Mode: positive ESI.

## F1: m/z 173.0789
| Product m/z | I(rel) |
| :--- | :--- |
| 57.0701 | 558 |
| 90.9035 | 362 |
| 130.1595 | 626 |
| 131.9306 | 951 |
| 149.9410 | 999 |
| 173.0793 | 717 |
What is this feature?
Reads as inorganic or metal-containing ion. A better scan would help confirm this. (p = 0.78) The spectrum may be mixed. RT = 307 s Energy setting: 30.

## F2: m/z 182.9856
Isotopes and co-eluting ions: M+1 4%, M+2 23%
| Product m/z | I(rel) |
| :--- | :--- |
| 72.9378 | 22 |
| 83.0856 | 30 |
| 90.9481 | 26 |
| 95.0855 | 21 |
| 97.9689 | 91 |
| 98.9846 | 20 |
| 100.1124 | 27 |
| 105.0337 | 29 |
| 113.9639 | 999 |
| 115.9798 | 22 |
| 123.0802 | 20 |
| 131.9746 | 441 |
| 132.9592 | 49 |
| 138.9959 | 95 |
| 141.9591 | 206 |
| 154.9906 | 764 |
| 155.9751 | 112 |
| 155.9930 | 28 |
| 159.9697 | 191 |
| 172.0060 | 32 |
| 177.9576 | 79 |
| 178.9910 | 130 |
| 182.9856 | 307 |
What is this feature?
Reads as inorganic or metal-containing ion. (p = 0.80). RT = 307 s Energy setting: 30.

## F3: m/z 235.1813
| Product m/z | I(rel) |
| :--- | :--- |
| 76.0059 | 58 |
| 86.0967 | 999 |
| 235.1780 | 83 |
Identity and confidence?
C14H23N2O+; most likely C14H22N2O as [M+H]+. No structure assigned. A better scan would help confirm this. (p = 0.92) The spectrum may be mixed. RT = 307 s Energy setting: 30.
Peaks:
- 86.0967: C5H12N+

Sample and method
Organism or sample type: Chryseobacterium timonianum
Acquired on: Thermo Orbitrap Exploris 120
Study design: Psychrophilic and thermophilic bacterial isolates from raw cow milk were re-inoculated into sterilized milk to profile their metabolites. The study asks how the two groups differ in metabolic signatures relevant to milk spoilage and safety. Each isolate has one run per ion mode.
Strain: isolate C5
Material: sterilized milk culture
Group: psychrophile
Treatment: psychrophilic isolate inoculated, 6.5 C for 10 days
Method: positive ion mode
Study: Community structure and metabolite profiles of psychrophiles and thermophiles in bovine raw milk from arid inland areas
